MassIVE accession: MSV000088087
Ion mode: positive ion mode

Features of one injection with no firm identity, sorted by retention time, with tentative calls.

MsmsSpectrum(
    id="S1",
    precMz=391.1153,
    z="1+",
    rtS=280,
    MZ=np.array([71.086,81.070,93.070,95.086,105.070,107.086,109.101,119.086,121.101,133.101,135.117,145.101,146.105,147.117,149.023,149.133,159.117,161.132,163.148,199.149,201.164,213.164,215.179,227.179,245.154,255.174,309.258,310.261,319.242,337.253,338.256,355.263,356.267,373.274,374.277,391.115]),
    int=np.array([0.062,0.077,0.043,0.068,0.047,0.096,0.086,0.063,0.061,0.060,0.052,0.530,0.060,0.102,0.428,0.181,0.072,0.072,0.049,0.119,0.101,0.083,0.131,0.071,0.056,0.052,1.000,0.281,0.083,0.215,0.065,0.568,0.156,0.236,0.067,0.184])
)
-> Tentative composition C21H20NaO6+. Much of the strong signal is not assigned to this ion.

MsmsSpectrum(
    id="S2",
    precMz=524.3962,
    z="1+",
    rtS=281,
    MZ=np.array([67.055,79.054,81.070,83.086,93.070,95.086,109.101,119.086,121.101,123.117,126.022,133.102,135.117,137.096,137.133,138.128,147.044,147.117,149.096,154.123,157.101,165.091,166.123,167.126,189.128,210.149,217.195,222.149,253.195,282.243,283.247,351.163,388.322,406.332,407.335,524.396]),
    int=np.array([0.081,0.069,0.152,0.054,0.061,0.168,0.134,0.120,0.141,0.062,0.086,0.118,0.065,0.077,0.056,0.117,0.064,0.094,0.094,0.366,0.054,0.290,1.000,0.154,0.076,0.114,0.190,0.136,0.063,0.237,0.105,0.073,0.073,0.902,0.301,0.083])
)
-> Ranked ion formulas (unconfirmed): C30H54NO6+ (score 0.72, explains 86%). The first would be C30H53NO6 as [M+H]+. Under C30H54NO6+: fragment formulas: 406.332 C25H44NO3+, 388.322 C25H42NO2+, 282.243 C17H32NO2+, 253.195 C19H25+, 222.149 C13H20NO2+, 217.195 C16H25+, 210.149 C12H20NO2+, 189.128 C13H17O+, 166.123 C10H16NO+, 165.091 C10H13O2+, 157.101 C12H13+, 154.123 C9H16NO+, 149.096 C10H13O+, 147.117 C11H15+, 147.044 C9H7O2+, 138.128 C9H16N+, 137.133 C10H17+, 137.096 C9H13O+, 135.117 C10H15+, 133.102 C10H13+, 123.117 C9H15+, 121.101 C9H13+, 119.086 C9H11+, 109.101 C8H13+, 95.086 C7H11+, 93.070 C7H9+, 83.086 C6H11+, 81.070 C6H9+, 79.054 C6H7+, 67.055 C5H7+.

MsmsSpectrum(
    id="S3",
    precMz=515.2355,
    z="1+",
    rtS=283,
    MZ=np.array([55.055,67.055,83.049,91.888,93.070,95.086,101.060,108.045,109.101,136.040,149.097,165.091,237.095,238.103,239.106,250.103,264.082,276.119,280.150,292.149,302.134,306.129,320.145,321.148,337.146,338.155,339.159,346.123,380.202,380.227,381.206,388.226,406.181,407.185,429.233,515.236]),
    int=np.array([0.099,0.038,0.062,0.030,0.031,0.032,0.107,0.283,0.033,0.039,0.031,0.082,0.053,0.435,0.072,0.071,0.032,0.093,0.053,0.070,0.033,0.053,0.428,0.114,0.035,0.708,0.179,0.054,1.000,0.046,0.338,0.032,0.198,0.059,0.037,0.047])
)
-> Ion C31H32FN2O4+, likely [M+H]+ of C31H31FN2O4; structure open. Confidence 0.84.
Annotated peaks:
- m/z 55.055 C4H7+
- m/z 83.049 C5H7O+
- m/z 101.060 C5H9O2+
- m/z 108.045 C6H6NO+
- m/z 165.091 C10H13O2+
- m/z 238.103 C16H13FN+
- m/z 250.103 C17H13FN+
- m/z 276.119 C19H15FN+
- m/z 280.150 C19H19FN+
- m/z 346.123 C22H17FNO2+ (C9H15NO2 lost)
- m/z 515.236 precursor
Candidates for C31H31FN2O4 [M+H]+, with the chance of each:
- CC(C)c1c(C(=O)Nc2ccc(O)cc2)c(-c2ccccc2)c(-c2ccc(F)cc2)n1CCCCC(=O)O (in silico), p=0.16
- other, p=0.84

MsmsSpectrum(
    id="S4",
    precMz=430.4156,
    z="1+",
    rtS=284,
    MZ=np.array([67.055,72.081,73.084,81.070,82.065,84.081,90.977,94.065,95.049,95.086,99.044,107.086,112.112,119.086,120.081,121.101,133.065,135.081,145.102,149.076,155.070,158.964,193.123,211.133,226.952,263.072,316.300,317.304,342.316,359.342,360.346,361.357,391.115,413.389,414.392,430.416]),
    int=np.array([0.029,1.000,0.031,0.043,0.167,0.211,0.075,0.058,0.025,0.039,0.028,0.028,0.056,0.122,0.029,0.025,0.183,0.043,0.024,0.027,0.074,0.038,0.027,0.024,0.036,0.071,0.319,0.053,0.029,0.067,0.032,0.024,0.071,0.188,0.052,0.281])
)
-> Tentative composition C28H52N3+. Confidence 0.83.
Annotated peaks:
- m/z 72.081 C4H10N+
- m/z 81.070 C6H9+
- m/z 82.065 C5H8N+
- m/z 84.081 C5H10N+
- m/z 94.065 C6H8N+
- m/z 112.112 C7H14N+
- m/z 119.086 C9H11+
- m/z 316.300 C22H38N+ (C6H14N2 lost)
- m/z 359.342 C24H43N2+ (C4H9N lost)
- m/z 413.389 C28H49N2+ (NH3 lost)
- m/z 430.416 precursor

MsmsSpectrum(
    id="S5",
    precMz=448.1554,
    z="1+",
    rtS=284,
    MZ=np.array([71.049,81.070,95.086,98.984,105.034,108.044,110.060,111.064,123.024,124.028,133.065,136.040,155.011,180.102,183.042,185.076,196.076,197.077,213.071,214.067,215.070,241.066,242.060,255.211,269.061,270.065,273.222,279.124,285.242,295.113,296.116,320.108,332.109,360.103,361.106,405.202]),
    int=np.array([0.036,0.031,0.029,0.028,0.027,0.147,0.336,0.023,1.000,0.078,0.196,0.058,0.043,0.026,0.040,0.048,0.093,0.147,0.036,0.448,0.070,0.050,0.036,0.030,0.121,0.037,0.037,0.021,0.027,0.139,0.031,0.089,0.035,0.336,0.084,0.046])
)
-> Tentative composition C26H23FNO5+. Confidence 0.50.
Annotated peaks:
- m/z 108.044 C6H6NO+
- m/z 110.060 C6H8NO+
- m/z 123.024 C7H4FO+
- m/z 185.076 C13H10F+
- m/z 197.077 C14H10F+
- m/z 214.067 C13H9FNO+
- m/z 241.066 C15H10FO2+

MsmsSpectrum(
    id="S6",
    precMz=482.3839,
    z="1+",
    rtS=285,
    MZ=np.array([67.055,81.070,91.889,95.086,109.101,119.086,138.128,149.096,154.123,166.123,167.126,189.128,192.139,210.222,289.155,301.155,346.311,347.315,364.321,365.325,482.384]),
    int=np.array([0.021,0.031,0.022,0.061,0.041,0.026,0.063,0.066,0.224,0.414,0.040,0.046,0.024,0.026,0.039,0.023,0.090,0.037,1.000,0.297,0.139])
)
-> Tentative composition C28H52NO5+. Confidence 0.80.
Annotated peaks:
- m/z 95.086 C7H11+
- m/z 109.101 C8H13+
- m/z 138.128 C9H16N+
- m/z 149.096 C10H13O+
- m/z 154.123 C9H16NO+
- m/z 166.123 C10H16NO+
- m/z 189.128 C13H17O+
- m/z 346.311 C23H40NO+ (C5H12O4 lost)
- m/z 364.321 C23H42NO2+ (C5H10O3 lost)
- m/z 482.384 precursor

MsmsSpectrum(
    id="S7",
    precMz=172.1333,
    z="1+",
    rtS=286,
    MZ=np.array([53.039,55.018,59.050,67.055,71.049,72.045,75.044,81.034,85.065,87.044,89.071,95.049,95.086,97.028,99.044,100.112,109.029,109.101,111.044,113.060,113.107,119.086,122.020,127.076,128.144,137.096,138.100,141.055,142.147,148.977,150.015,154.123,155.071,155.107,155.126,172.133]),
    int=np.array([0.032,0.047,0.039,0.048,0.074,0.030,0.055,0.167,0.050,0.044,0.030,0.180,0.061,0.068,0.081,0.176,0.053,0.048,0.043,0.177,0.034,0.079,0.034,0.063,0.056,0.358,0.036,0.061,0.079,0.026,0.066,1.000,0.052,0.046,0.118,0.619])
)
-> [M+H]+ of C9H17NO2; probably gabapentin, NCC1(CC(=O)O)CCCCC1 or a near isomer. Confidence 0.73.
Annotated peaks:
- m/z 55.018 C3H3O+ (C6H15NO lost)
- m/z 67.055 C5H7+ (C4H11NO2 lost)
- m/z 71.049 C4H7O+ (C5H11NO lost)
- m/z 75.044 C3H7O2+ (C6H11N lost)
- m/z 81.034 C5H5O+ (C4H13NO lost)
- m/z 85.065 C5H9O+ (C4H9NO lost)
- m/z 87.044 C4H7O2+ (C5H11N lost)
- m/z 95.049 C6H7O+ (C3H11NO lost)
- m/z 95.086 C7H11+ (C2H7NO2 lost)
- m/z 99.044 C5H7O2+ (C4H11N lost)
- m/z 100.112 C6H14N+ (C3H4O2 lost)
- m/z 109.101 C8H13+ (CH5NO2 lost)
- m/z 113.060 C6H9O2+ (C3H9N lost)
- m/z 119.086 C9H11+ (2 H2O + NH3 lost)
- m/z 127.076 C7H11O2+ (C2H7N lost)
- m/z 128.144 C8H18N+ (CO2 lost)
- m/z 137.096 C9H13O+ (H2O + NH3 lost)
- m/z 154.123 C9H16NO+ (H2O lost)
- m/z 155.107 C9H15O2+ (NH3 lost)
- m/z 172.133 precursor
Candidates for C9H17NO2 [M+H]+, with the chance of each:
- gabapentin, NCC1(CC(=O)O)CCCCC1, p=0.46
- other, p=0.54

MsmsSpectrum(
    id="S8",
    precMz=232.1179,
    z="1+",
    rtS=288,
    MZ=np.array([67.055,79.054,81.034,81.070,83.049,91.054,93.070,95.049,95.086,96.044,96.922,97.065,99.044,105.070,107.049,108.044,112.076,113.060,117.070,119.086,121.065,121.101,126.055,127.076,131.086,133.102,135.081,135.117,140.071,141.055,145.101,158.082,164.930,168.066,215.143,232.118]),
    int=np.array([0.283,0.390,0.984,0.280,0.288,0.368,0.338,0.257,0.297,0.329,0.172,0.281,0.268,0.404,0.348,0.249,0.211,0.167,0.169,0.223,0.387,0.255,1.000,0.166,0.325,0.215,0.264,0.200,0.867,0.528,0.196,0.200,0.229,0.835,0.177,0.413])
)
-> Tentative composition C10H18NO5+. Confidence 0.79.
Annotated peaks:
- m/z 67.055 C5H7+ (C5H11NO5 lost)
- m/z 79.054 C6H7+ (C4H11NO5 lost)
- m/z 81.034 C5H5O+ (C5H13NO4 lost)
- m/z 81.070 C6H9+ (C4H9NO5 lost)
- m/z 83.049 C5H7O+ (C5H11NO4 lost)
- m/z 91.054 C7H7+ (C3H11NO5 lost)
- m/z 93.070 C7H9+ (C3H9NO5 lost)
- m/z 95.049 C6H7O+ (C4H11NO4 lost)
- m/z 95.086 C7H11+ (C3H7NO5 lost)
- m/z 96.044 C5H6NO+ (C5H12O4 lost)
- m/z 97.065 C6H9O+ (C4H9NO4 lost)
- m/z 99.044 C5H7O2+ (C5H11NO3 lost)
- m/z 105.070 C8H9+ (C2H9NO5 lost)
- m/z 107.049 C7H7O+ (C3H11NO4 lost)
- m/z 108.044 C6H6NO+ (C4H12O4 lost)
- m/z 112.076 C6H10NO+ (C4H8O4 lost)
- m/z 113.060 C6H9O2+ (C4H9NO3 lost)
- m/z 117.070 C9H9+ (CH9NO5 lost)
- m/z 119.086 C9H11+ (CH7NO5 lost)
- m/z 121.065 C8H9O+ (C2H9NO4 lost)
- m/z 121.101 C9H13+ (CH5NO5 lost)
- m/z 126.055 C6H8NO2+ (C4H10O3 lost)
- m/z 127.076 C7H11O2+ (C3H7NO3 lost)
- m/z 135.081 C9H11O+ (CH7NO4 lost)
- m/z 140.071 C7H10NO2+ (C3H8O3 lost)
- m/z 141.055 C7H9O3+ (C3H9NO2 lost)
- m/z 158.082 C7H12NO3+ (C3H6O2 lost)
- m/z 168.066 C8H10NO3+ (C2H8O2 lost)
- m/z 232.118 precursor

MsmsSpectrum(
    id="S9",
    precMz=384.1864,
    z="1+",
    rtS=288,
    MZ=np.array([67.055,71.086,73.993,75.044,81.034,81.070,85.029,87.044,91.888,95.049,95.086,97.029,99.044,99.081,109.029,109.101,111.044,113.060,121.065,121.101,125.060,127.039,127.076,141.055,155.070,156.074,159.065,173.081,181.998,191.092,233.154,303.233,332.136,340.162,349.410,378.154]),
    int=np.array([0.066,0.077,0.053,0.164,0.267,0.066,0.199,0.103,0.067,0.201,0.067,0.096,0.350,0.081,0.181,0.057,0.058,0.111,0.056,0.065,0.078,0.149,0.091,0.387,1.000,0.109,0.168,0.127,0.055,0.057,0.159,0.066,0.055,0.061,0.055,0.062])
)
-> Ion C15H30NO10+, likely [M+NH4]+ of C15H26O10; structure open. Confidence 0.83.
Annotated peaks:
- m/z 67.055 C5H7+
- m/z 71.086 C5H11+
- m/z 75.044 C3H7O2+
- m/z 81.034 C5H5O+
- m/z 81.070 C6H9+
- m/z 85.029 C4H5O2+
- m/z 87.044 C4H7O2+
- m/z 95.049 C6H7O+
- m/z 95.086 C7H11+
- m/z 97.029 C5H5O2+
- m/z 99.044 C5H7O2+
- m/z 99.081 C6H11O+
- m/z 109.029 C6H5O2+
- m/z 109.101 C8H13+
- m/z 111.044 C6H7O2+
- m/z 113.060 C6H9O2+
- m/z 121.065 C8H9O+
- m/z 121.101 C9H13+
- m/z 125.060 C7H9O2+
- m/z 127.039 C6H7O3+
- m/z 127.076 C7H11O2+
- m/z 141.055 C7H9O3+
- m/z 155.070 C8H11O3+
- m/z 159.065 C7H11O4+
- m/z 173.081 C8H13O4+
- m/z 191.092 C8H15O5+ (C7H15NO5 lost)

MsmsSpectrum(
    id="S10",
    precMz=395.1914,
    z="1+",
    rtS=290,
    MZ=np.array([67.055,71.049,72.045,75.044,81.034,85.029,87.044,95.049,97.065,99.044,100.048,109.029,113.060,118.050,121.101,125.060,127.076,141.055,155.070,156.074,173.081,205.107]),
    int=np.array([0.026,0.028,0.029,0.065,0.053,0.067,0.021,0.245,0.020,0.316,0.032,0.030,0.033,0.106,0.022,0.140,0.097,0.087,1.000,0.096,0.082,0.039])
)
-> Ion C17H31O10+, likely [M+H]+ of C17H30O10; structure open. Confidence 0.78.
Annotated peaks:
- m/z 75.044 C3H7O2+
- m/z 81.034 C5H5O+
- m/z 85.029 C4H5O2+
- m/z 95.049 C6H7O+
- m/z 99.044 C5H7O2+
- m/z 125.060 C7H9O2+
- m/z 127.076 C7H11O2+
- m/z 141.055 C7H9O3+
- m/z 155.070 C8H11O3+
- m/z 173.081 C8H13O4+
Candidates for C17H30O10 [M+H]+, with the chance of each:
- COCC1OC(OC2C3COC(O3)C(OC)C2OC)C(OC)C(OC)C1O (in silico), p=0.10
- COCC1OC(OC2C3COC(O3)C(O)C2OC)C(OC)C(OC)C1OC (in silico), p=0.03
- COCC1OC(OC2C=C(OC)C(O)OC2CO)C(OC)C(OC)C1OC, p=0.03
- COCC1OC(OC2C3COC(O3)C(OC)C2OC)C(O)C(OC)C1OC (in silico), p=0.03
- other, p=0.81

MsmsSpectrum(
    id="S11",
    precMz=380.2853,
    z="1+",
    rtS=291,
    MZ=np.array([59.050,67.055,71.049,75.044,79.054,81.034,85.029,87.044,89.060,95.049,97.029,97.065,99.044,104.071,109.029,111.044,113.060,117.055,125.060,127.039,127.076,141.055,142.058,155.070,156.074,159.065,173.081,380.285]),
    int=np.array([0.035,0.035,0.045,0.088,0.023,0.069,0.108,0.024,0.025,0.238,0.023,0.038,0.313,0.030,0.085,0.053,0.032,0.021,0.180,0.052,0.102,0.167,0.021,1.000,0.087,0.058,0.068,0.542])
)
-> Low-mass fragments fit 173.081 C8H13O4+, 159.065 C7H11O4+, 155.070 C8H11O3+, 141.055 C7H9O3+, 127.076 C7H11O2+, 127.039 C6H7O3+, 125.060 C7H9O2+, 111.044 C6H7O2+, 109.029 C6H5O2+, 99.044 C5H7O2+, 95.049 C6H7O+, 85.029 C4H5O2+, 81.034 C5H5O+, 75.044 C3H7O2+.

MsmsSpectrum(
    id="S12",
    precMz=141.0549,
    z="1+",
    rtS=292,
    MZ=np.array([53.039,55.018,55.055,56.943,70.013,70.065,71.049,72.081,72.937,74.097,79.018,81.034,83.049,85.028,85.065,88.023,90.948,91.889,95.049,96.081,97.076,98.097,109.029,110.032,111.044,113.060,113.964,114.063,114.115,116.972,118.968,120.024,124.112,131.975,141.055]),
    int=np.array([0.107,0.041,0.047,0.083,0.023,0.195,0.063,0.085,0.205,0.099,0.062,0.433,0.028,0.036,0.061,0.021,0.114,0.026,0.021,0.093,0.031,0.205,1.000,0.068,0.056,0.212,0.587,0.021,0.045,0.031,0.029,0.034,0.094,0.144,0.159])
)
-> Mass differences fit CO to 113.060, CH4O to 109.029, C2H4O2 to 81.034. Low-mass fragments fit 113.060 C6H9O2+, 111.044 C6H7O2+, 109.029 C6H5O2+, 85.065 C5H9O+, 81.034 C5H5O+, 79.018 C5H3O+, 74.097 C4H12N+, 71.049 C4H7O+, 53.039 C4H5+.

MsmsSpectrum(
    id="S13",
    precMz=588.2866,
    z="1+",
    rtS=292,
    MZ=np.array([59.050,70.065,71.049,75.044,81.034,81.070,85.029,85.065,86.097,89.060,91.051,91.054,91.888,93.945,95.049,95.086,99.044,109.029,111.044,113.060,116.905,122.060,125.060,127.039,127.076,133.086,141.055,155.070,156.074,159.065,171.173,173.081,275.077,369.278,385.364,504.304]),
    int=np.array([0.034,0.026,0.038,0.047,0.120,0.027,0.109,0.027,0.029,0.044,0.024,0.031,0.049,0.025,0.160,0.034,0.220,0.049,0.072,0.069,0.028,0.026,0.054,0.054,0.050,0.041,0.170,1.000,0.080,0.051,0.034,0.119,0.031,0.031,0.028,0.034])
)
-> Tentative composition C24H46NO15+. Confidence 0.67.
Annotated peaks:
- m/z 75.044 C3H7O2+
- m/z 81.034 C5H5O+
- m/z 85.029 C4H5O2+
- m/z 89.060 C4H9O2+
- m/z 95.049 C6H7O+
- m/z 99.044 C5H7O2+
- m/z 109.029 C6H5O2+
- m/z 111.044 C6H7O2+
- m/z 113.060 C6H9O2+
- m/z 125.060 C7H9O2+
- m/z 127.039 C6H7O3+
- m/z 127.076 C7H11O2+
- m/z 133.086 C6H13O3+
- m/z 141.055 C7H9O3+
- m/z 155.070 C8H11O3+
- m/z 159.065 C7H11O4+
- m/z 173.081 C8H13O4+

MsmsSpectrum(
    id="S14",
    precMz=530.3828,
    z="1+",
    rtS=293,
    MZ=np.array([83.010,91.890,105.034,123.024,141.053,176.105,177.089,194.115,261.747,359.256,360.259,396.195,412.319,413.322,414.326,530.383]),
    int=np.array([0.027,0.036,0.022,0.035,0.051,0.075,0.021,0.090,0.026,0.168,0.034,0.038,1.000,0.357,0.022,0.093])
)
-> Tentative composition C30H53NNaO5+. Another ion of the same compound would help confirm this. Confidence 0.87.
Annotated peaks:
- m/z 141.053 C5H10NaO3+
- m/z 176.105 C9H15NNaO+
- m/z 194.115 C9H17NNaO2+
- m/z 359.256 C21H36NaO3+ (C9H17NO2 lost)
- m/z 412.319 C25H43NNaO2+ (C5H10O3 lost)
- m/z 530.383 precursor

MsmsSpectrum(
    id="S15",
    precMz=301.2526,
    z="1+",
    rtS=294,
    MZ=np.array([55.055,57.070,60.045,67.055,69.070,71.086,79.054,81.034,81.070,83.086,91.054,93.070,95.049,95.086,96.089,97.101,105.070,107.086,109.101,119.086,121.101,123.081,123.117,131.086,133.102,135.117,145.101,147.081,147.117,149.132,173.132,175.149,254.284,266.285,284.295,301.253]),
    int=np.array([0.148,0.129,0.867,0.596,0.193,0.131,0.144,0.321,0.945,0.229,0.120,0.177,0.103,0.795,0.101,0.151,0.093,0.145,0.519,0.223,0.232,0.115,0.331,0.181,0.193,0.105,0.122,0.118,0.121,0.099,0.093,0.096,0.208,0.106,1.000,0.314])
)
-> Composition C21H33O+; not identified further. Confidence 0.99.
Annotated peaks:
- m/z 55.055 C4H7+
- m/z 57.070 C4H9+
- m/z 67.055 C5H7+
- m/z 69.070 C5H9+
- m/z 71.086 C5H11+
- m/z 79.054 C6H7+
- m/z 81.034 C5H5O+
- m/z 81.070 C6H9+
- m/z 83.086 C6H11+
- m/z 91.054 C7H7+
- m/z 93.070 C7H9+
- m/z 95.049 C6H7O+
- m/z 95.086 C7H11+
- m/z 97.101 C7H13+
- m/z 105.070 C8H9+ (C13H24O lost)
- m/z 107.086 C8H11+ (C13H22O lost)
- m/z 109.101 C8H13+ (C13H20O lost)
- m/z 119.086 C9H11+ (C12H22O lost)
- m/z 121.101 C9H13+ (C12H20O lost)
- m/z 123.081 C8H11O+ (C13H22 lost)
- m/z 123.117 C9H15+ (C12H18O lost)
- m/z 131.086 C10H11+ (C11H22O lost)
- m/z 133.102 C10H13+ (C11H20O lost)
- m/z 135.117 C10H15+ (C11H18O lost)
- m/z 145.101 C11H13+ (C10H20O lost)
- m/z 147.081 C10H11O+ (C11H22 lost)
- m/z 147.117 C11H15+ (C10H18O lost)
- m/z 149.132 C11H17+ (C10H16O lost)
- m/z 173.132 C13H17+ (C8H16O lost)
- m/z 175.149 C13H19+ (C8H14O lost)
- m/z 301.253 precursor
